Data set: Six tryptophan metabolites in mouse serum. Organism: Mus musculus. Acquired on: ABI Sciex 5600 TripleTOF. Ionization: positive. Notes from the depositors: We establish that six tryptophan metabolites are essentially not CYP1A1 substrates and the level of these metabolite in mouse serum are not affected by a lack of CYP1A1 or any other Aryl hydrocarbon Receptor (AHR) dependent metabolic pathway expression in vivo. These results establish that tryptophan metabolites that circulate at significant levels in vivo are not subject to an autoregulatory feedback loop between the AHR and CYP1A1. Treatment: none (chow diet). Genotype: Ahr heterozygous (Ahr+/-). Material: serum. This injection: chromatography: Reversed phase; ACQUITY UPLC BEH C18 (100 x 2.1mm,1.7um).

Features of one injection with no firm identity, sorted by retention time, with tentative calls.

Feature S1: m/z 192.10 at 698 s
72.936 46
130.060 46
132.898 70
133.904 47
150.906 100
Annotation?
Likely inorganic or metal-containing ion. Estimated probability 0.80.

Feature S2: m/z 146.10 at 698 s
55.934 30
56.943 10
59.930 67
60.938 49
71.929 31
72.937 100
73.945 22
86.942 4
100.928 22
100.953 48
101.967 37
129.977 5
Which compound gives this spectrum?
Likely inorganic or metal-containing ion. Estimated probability 0.80.

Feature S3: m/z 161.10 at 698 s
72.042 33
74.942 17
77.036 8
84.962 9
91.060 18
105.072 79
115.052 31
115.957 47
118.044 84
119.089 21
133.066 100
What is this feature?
Likely inorganic or metal-containing ion. This scan alone may not settle the call. Estimated probability 0.78.

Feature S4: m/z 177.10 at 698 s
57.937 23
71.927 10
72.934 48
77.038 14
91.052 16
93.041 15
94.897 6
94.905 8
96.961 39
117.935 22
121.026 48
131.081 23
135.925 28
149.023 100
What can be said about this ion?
Likely inorganic or metal-containing ion. This scan alone may not settle the call. Estimated probability 0.78.

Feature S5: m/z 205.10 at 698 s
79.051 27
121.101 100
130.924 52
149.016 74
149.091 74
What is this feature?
Likely inorganic or metal-containing ion. This scan alone may not settle the call. Estimated probability 0.78.

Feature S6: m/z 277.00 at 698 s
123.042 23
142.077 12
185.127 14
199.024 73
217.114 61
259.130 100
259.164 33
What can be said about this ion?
Likely inorganic or metal-containing ion. This scan alone may not settle the call. Estimated probability 0.78.

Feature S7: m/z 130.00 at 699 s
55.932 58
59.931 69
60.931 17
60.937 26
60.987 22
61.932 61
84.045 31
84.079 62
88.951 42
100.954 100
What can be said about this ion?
Likely inorganic or metal-containing ion. Estimated probability 0.80.

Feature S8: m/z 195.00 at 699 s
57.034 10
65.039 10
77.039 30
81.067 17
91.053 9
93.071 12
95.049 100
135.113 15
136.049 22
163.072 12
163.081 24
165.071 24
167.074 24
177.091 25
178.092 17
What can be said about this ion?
No confident match or formula.

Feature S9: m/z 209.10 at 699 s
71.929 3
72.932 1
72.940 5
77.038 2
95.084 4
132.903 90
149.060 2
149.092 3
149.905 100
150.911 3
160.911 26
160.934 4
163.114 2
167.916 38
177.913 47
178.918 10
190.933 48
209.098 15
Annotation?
Likely inorganic or metal-containing ion. Estimated probability 0.80.

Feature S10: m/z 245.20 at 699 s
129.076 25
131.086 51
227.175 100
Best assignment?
Likely inorganic or metal-containing ion. This scan alone may not settle the call. Estimated probability 0.78.

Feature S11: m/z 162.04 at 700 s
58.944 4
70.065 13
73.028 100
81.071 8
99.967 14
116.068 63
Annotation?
Low-mass fragments fit 73.028 C3H5O2+.

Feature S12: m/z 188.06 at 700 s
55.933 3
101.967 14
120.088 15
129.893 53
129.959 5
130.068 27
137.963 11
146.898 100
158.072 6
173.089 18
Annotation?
Likely inorganic or metal-containing ion. Estimated probability 0.80.

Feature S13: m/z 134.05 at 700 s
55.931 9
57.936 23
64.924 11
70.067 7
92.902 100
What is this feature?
Likely inorganic or metal-containing ion. Estimated probability 0.80.

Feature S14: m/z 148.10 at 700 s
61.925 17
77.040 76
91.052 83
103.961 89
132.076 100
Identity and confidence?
Likely inorganic or metal-containing ion. This scan alone may not settle the call. Estimated probability 0.78.

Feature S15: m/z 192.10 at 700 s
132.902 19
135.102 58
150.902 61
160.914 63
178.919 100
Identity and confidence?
Likely inorganic or metal-containing ion. This scan alone may not settle the call. Estimated probability 0.78.
